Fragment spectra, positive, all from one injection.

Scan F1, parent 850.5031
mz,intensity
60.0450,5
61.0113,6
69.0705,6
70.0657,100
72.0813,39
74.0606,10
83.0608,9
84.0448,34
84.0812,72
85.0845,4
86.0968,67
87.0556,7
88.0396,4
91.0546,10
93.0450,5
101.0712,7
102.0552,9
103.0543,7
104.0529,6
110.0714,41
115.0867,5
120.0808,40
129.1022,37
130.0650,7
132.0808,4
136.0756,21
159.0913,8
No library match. No confident formula. Small ions: 159.0913 C10H11N2+, 130.0650 C9H8N+, 120.0808 C8H10N+, 110.0714 C5H8N3+, 103.0543 C8H7+, 102.0552 C4H8NO2+, 101.0712 C4H9N2O+, 93.0450 C5H5N2+, 91.0546 C7H7+, 87.0556 C3H7N2O+, 86.0968 C5H12N+, 84.0812 C5H10N+, 84.0448 C4H6NO+, 83.0608 C4H7N2+, 74.0606 C3H8NO+, 72.0813 C4H10N+, 70.0657 C4H8N+, 69.0705 C5H9+. It comes off at 153 s.

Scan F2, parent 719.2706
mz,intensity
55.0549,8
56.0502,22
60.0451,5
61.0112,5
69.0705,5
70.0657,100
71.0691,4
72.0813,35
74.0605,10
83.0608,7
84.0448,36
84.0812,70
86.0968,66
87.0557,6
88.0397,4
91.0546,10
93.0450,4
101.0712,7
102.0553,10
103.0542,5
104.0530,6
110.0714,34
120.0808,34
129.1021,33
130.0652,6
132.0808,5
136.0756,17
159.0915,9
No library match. No confident formula. Small ions: 159.0915 C10H11N2+, 132.0808 C9H10N+, 130.0652 C9H8N+, 120.0808 C8H10N+, 110.0714 C5H8N3+, 103.0542 C8H7+, 102.0553 C4H8NO2+, 101.0712 C4H9N2O+, 91.0546 C7H7+, 87.0557 C3H7N2O+, 86.0968 C5H12N+, 84.0812 C5H10N+, 84.0448 C4H6NO+, 83.0608 C4H7N2+, 74.0605 C3H8NO+, 72.0813 C4H10N+, 70.0657 C4H8N+, 69.0705 C5H9+, 60.0451 C2H6NO+, 56.0502 C3H6N+, 55.0549 C4H7+. It comes off at 154 s.

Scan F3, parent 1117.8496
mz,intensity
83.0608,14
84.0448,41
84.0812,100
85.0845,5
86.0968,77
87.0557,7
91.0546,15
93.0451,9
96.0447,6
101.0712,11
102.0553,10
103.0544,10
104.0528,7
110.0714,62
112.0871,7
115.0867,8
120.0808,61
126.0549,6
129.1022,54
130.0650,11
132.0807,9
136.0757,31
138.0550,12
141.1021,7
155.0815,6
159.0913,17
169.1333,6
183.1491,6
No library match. No confident formula. Small ions: 159.0913 C10H11N2+, 132.0807 C9H10N+, 130.0650 C9H8N+, 120.0808 C8H10N+, 115.0867 C5H11N2O+, 112.0871 C5H10N3+, 110.0714 C5H8N3+, 103.0544 C8H7+, 102.0553 C4H8NO2+, 101.0712 C4H9N2O+, 96.0447 C5H6NO+, 93.0451 C5H5N2+, 91.0546 C7H7+, 87.0557 C3H7N2O+, 86.0968 C5H12N+, 84.0812 C5H10N+, 84.0448 C4H6NO+, 83.0608 C4H7N2+. It comes off at 154 s.

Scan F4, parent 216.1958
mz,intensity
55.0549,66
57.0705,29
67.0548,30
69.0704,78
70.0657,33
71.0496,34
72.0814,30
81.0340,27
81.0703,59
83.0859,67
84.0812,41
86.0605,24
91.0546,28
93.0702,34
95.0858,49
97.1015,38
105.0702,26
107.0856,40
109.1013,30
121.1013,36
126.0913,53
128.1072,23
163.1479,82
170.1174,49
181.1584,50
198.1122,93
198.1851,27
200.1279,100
Composition C12H26NO2+; not identified further. Estimated probability 1.00. It comes off at 155 s.
Peak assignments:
55.0549 = C4H7+
57.0705 = C4H9+
67.0548 = C5H7+
69.0704 = C5H9+
71.0496 = C4H7O+
81.0340 = C5H5O+
81.0703 = C6H9+
83.0859 = C6H11+
91.0546 = C7H7+
93.0702 = C7H9+
95.0858 = C7H11+
97.1015 = C7H13+
105.0702 = C8H9+
107.0856 = C8H11+
109.1013 = C8H13+
121.1013 = C9H13+ (loss of C3H13NO2)
163.1479 = C12H19+ (loss of 2 H2O + NH3)
181.1584 = C12H21O+ (loss of H2O + NH3)
198.1851 = C12H24NO+ (loss of H2O)

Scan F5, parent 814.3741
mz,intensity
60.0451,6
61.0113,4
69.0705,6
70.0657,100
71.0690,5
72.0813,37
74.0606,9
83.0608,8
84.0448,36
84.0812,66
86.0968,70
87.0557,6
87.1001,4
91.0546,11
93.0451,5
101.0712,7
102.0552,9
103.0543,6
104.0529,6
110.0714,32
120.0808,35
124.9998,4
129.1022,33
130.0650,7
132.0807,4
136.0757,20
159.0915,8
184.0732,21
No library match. No confident formula. Small ions: 159.0915 C10H11N2+, 130.0650 C9H8N+, 120.0808 C8H10N+, 110.0714 C5H8N3+, 103.0543 C8H7+, 102.0552 C4H8NO2+, 101.0712 C4H9N2O+, 91.0546 C7H7+, 87.0557 C3H7N2O+, 86.0968 C5H12N+, 84.0812 C5H10N+, 84.0448 C4H6NO+, 83.0608 C4H7N2+, 74.0606 C3H8NO+, 72.0813 C4H10N+, 70.0657 C4H8N+, 69.0705 C5H9+, 60.0451 C2H6NO+. It comes off at 160 s.

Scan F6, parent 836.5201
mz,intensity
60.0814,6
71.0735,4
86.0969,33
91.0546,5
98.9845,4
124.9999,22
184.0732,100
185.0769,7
Best ion formula, uncertain: C44H80KNO9P+. Another ion of the same compound would help confirm this. Estimated probability 0.87. It comes off at 215 s.
Peak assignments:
60.0814 = C3H10N+
86.0969 = C5H12N+
91.0546 = C7H7+

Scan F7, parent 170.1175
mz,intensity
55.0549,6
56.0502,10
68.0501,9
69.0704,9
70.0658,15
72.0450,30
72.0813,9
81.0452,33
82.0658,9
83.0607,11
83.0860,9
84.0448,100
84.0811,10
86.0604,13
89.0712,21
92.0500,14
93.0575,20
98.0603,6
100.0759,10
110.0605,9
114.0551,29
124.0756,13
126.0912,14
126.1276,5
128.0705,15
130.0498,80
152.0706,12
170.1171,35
Likely formula C9H15NO2 ([M+H]+, ion C9H16NO2+). Estimated probability 0.80. It comes off at 239 s.
Peak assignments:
55.0549 = C4H7+
56.0502 = C3H6N+
68.0501 = C4H6N+
69.0704 = C5H9+
70.0658 = C4H8N+
72.0450 = C3H6NO+ (loss of C6H10O)
72.0813 = C4H10N+ (loss of C5H6O2)
82.0658 = C5H8N+ (loss of C4H8O2)
83.0860 = C6H11+ (loss of C3H5NO2)
84.0448 = C4H6NO+ (loss of C5H10O)
84.0811 = C5H10N+ (loss of C4H6O2)
86.0604 = C4H8NO+ (loss of C5H8O)
92.0500 = C6H6N+ (loss of C3H10O2)
93.0575 = C6H7N+•
98.0603 = C5H8NO+ (loss of C4H8O)
100.0759 = C5H10NO+ (loss of C4H6O)
110.0605 = C6H8NO+ (loss of C3H8O)
114.0551 = C5H8NO2+ (loss of C4H8)
124.0756 = C7H10NO+ (loss of C2H6O)
126.0912 = C7H12NO+ (loss of C2H4O)
126.1276 = C8H16N+ (loss of CO2)
128.0705 = C6H10NO2+ (loss of C3H6)
170.1171 = C9H16NO2+ (precursor)

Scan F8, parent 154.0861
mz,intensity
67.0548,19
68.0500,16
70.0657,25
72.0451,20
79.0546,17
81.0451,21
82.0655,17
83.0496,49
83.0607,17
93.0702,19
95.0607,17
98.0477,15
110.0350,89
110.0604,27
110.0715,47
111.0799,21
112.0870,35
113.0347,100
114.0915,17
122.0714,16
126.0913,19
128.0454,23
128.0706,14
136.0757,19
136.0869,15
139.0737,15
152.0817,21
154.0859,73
Composition C8H12NO2+; not identified further. It comes off at 243 s.

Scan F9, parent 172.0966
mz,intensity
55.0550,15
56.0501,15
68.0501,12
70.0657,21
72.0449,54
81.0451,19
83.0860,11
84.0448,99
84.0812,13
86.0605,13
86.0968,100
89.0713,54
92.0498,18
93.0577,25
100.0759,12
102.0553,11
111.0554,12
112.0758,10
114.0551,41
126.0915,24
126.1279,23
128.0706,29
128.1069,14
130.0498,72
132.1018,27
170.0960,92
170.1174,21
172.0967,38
Likely formula C8H13NO3 ([M+H]+, ion C8H14NO3+). Estimated probability 0.80. It comes off at 267 s.
Peak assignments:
55.0550 = C4H7+
56.0501 = C3H6N+
68.0501 = C4H6N+
70.0657 = C4H8N+
72.0449 = C3H6NO+
83.0860 = C6H11+ (loss of C2H3NO3)
84.0448 = C4H6NO+ (loss of C4H8O2)
84.0812 = C5H10N+ (loss of C3H4O3)
86.0605 = C4H8NO+ (loss of C4H6O2)
86.0968 = C5H12N+ (loss of C3H2O3)
92.0498 = C6H6N+ (loss of C2H8O3)
93.0577 = C6H7N+•
100.0759 = C5H10NO+ (loss of C3H4O2)
102.0553 = C4H8NO2+ (loss of C4H6O)
112.0758 = C6H10NO+ (loss of C2H4O2)
114.0551 = C5H8NO2+ (loss of C3H6O)
126.0915 = C7H12NO+ (loss of CH2O2)
128.0706 = C6H10NO2+ (loss of C2H4O)
128.1069 = C7H14NO+ (loss of CO2)
130.0498 = C5H8NO3+ (loss of C3H6)
172.0967 = C8H14NO3+ (precursor)

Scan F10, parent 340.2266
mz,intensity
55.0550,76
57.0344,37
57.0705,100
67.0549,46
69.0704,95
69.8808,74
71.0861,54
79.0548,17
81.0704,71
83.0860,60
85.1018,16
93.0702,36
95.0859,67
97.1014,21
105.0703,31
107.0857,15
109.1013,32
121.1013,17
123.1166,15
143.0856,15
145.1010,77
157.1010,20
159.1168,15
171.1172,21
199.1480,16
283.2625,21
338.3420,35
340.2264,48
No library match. Ranked ion formulas (unconfirmed): C22H30NO2+ 0.77. The first would be C22H29NO2 as [M+H]+. If C22H30NO2+: fragments: 199.1480 C15H19+, 171.1172 C13H15+, 159.1168 C12H15+, 157.1010 C12H13+, 145.1010 C11H13+, 143.0856 C11H11+, 123.1166 C9H15+, 121.1013 C9H13+, 109.1013 C8H13+, 107.0857 C8H11+, 105.0703 C8H9+, 97.1014 C7H13+, 95.0859 C7H11+, 93.0702 C7H9+, 85.1018 C6H13+, 83.0860 C6H11+, 81.0704 C6H9+, 79.0548 C6H7+, 71.0861 C5H11+, 69.0704 C5H9+, 67.0549 C5H7+, 57.0705 C4H9+, 57.0344 C3H5O+, 55.0550 C4H7+. It comes off at 323 s.

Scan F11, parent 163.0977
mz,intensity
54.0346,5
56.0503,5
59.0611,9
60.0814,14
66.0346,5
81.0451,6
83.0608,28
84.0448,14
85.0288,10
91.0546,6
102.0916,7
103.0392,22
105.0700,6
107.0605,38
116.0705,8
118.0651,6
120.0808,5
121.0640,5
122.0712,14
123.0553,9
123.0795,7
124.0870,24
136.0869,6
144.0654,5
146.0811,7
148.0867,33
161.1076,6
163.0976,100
Best ion formula, uncertain: C8H11N4+. It comes off at 334 s.

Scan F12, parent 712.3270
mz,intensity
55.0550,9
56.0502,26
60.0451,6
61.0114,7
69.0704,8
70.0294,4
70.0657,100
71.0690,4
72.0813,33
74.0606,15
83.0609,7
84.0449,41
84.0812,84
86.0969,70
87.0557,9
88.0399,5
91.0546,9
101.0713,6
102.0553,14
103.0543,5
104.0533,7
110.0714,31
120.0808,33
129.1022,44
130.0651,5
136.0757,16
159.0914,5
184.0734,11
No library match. No confident formula. Small ions: 130.0651 C9H8N+, 120.0808 C8H10N+, 110.0714 C5H8N3+, 103.0543 C8H7+, 102.0553 C4H8NO2+, 101.0713 C4H9N2O+, 91.0546 C7H7+, 87.0557 C3H7N2O+, 86.0969 C5H12N+, 84.0812 C5H10N+, 84.0449 C4H6NO+, 83.0609 C4H7N2+, 74.0606 C3H8NO+, 72.0813 C4H10N+, 70.0657 C4H8N+, 69.0704 C5H9+, 60.0451 C2H6NO+, 56.0502 C3H6N+, 55.0550 C4H7+. It comes off at 345 s.

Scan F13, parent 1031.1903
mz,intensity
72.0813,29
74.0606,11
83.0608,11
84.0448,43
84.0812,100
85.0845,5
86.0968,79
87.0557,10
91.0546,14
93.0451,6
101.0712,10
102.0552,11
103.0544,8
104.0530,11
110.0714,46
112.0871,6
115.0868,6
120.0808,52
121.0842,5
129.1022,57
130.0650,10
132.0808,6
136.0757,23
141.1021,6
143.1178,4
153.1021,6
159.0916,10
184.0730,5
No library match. No confident formula. Small ions: 159.0916 C10H11N2+, 132.0808 C9H10N+, 130.0650 C9H8N+, 120.0808 C8H10N+, 115.0868 C5H11N2O+, 112.0871 C5H10N3+, 110.0714 C5H8N3+, 103.0544 C8H7+, 102.0552 C4H8NO2+, 101.0712 C4H9N2O+, 93.0451 C5H5N2+, 91.0546 C7H7+, 87.0557 C3H7N2O+, 86.0968 C5H12N+, 84.0812 C5H10N+, 84.0448 C4H6NO+, 83.0608 C4H7N2+, 74.0606 C3H8NO+, 72.0813 C4H10N+. It comes off at 346 s.

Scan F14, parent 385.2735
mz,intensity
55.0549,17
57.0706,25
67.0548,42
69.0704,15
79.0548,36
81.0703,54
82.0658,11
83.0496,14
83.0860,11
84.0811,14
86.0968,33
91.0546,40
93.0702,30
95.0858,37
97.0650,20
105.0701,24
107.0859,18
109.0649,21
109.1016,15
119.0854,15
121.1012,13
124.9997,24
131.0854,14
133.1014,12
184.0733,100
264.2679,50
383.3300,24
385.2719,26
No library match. No confident formula. Small ions: 133.1014 C10H13+, 131.0854 C10H11+, 121.1012 C9H13+, 119.0854 C9H11+, 109.1016 C8H13+, 109.0649 C7H9O+, 107.0859 C8H11+, 105.0701 C8H9+, 97.0650 C6H9O+, 95.0858 C7H11+, 93.0702 C7H9+, 91.0546 C7H7+, 86.0968 C5H12N+, 84.0811 C5H10N+, 83.0860 C6H11+, 83.0496 C5H7O+, 82.0658 C5H8N+, 81.0703 C6H9+, 79.0548 C6H7+, 69.0704 C5H9+, 67.0548 C5H7+, 57.0706 C4H9+, 55.0549 C4H7+. It comes off at 348 s.

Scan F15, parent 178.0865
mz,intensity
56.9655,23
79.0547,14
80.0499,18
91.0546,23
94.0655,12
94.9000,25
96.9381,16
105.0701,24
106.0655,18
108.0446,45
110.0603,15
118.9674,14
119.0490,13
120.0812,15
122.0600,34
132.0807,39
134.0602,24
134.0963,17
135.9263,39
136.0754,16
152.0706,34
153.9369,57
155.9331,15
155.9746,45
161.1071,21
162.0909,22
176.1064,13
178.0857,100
Likely formula C10H11NO2 ([M+H]+, ion C10H12NO2+). Estimated probability 0.78. It comes off at 348 s.
Peak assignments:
79.0547 = C6H7+ (loss of C4H5NO2)
80.0499 = C5H6N+ (loss of C5H6O2)
91.0546 = C7H7+ (loss of C3H5NO2)
94.0655 = C6H8N+ (loss of C4H4O2)
105.0701 = C8H9+ (loss of C2H3NO2)
106.0655 = C7H8N+ (loss of C3H4O2)
108.0446 = C6H6NO+ (loss of C4H6O)
110.0603 = C6H8NO+ (loss of C4H4O)
119.0490 = C8H7O+ (loss of C2H5NO)
120.0812 = C8H10N+ (loss of C2H2O2)
122.0600 = C7H8NO+ (loss of C3H4O)
132.0807 = C9H10N+ (loss of CH2O2)
134.0602 = C8H8NO+ (loss of C2H4O)
134.0963 = C9H12N+ (loss of CO2)
136.0754 = C8H10NO+ (loss of C2H2O)
152.0706 = C8H10NO2+ (loss of C2H2)
178.0857 = C10H12NO2+ (precursor)

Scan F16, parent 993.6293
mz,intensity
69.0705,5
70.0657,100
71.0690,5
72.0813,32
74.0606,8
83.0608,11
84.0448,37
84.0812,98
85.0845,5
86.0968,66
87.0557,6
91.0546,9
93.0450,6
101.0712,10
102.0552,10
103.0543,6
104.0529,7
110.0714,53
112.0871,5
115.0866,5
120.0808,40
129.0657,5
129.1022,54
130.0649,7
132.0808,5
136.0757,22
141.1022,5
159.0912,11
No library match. No confident formula. Small ions: 159.0912 C10H11N2+, 132.0808 C9H10N+, 130.0649 C9H8N+, 120.0808 C8H10N+, 115.0866 C5H11N2O+, 110.0714 C5H8N3+, 103.0543 C8H7+, 102.0552 C4H8NO2+, 101.0712 C4H9N2O+, 93.0450 C5H5N2+, 91.0546 C7H7+, 87.0557 C3H7N2O+, 86.0968 C5H12N+, 84.0812 C5H10N+, 84.0448 C4H6NO+, 83.0608 C4H7N2+, 74.0606 C3H8NO+, 72.0813 C4H10N+, 70.0657 C4H8N+. It comes off at 350 s.

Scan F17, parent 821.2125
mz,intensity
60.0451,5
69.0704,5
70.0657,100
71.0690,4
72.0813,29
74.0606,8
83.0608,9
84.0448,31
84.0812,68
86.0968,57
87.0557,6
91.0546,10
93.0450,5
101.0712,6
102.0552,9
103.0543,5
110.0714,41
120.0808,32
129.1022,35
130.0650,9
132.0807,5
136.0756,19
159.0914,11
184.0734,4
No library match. No confident formula. Small ions: 159.0914 C10H11N2+, 130.0650 C9H8N+, 120.0808 C8H10N+, 110.0714 C5H8N3+, 102.0552 C4H8NO2+, 101.0712 C4H9N2O+, 91.0546 C7H7+, 87.0557 C3H7N2O+, 86.0968 C5H12N+, 84.0812 C5H10N+, 84.0448 C4H6NO+, 83.0608 C4H7N2+, 74.0606 C3H8NO+, 72.0813 C4H10N+, 70.0657 C4H8N+, 69.0704 C5H9+, 60.0451 C2H6NO+. It comes off at 352 s.

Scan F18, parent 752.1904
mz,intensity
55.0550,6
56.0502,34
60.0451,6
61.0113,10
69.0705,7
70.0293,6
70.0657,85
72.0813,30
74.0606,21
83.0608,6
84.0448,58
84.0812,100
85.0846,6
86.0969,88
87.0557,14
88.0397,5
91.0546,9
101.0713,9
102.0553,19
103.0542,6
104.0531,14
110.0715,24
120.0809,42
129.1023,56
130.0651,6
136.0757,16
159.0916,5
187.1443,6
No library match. No confident formula. Small ions: 159.0916 C10H11N2+, 130.0651 C9H8N+, 120.0809 C8H10N+, 110.0715 C5H8N3+, 103.0542 C8H7+, 102.0553 C4H8NO2+, 101.0713 C4H9N2O+, 91.0546 C7H7+, 88.0397 C3H6NO2+, 87.0557 C3H7N2O+, 86.0969 C5H12N+, 84.0812 C5H10N+, 84.0448 C4H6NO+, 83.0608 C4H7N2+, 74.0606 C3H8NO+, 72.0813 C4H10N+, 70.0657 C4H8N+, 70.0293 C3H4NO+, 69.0705 C5H9+, 60.0451 C2H6NO+, 56.0502 C3H6N+, 55.0550 C4H7+. It comes off at 354 s.

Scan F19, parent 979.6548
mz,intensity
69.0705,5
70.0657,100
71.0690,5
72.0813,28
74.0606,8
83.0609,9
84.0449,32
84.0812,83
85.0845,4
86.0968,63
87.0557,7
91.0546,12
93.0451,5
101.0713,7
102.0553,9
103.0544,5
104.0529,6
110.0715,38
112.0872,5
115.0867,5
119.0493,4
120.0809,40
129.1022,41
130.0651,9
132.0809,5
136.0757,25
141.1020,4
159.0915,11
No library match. No confident formula. Small ions: 159.0915 C10H11N2+, 130.0651 C9H8N+, 120.0809 C8H10N+, 115.0867 C5H11N2O+, 112.0872 C5H10N3+, 110.0715 C5H8N3+, 103.0544 C8H7+, 102.0553 C4H8NO2+, 101.0713 C4H9N2O+, 91.0546 C7H7+, 87.0557 C3H7N2O+, 86.0968 C5H12N+, 84.0812 C5H10N+, 84.0449 C4H6NO+, 83.0609 C4H7N2+, 74.0606 C3H8NO+, 72.0813 C4H10N+, 70.0657 C4H8N+. It comes off at 354 s.

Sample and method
Organism or sample type: Mus musculus
Acquired on: Q Exactive Plus
Strain: C3H/HeJ
Time: 17 days after infection
Treatment: infected, vehicle (water)
Health: acute Chagas disease
Material: liver
Method: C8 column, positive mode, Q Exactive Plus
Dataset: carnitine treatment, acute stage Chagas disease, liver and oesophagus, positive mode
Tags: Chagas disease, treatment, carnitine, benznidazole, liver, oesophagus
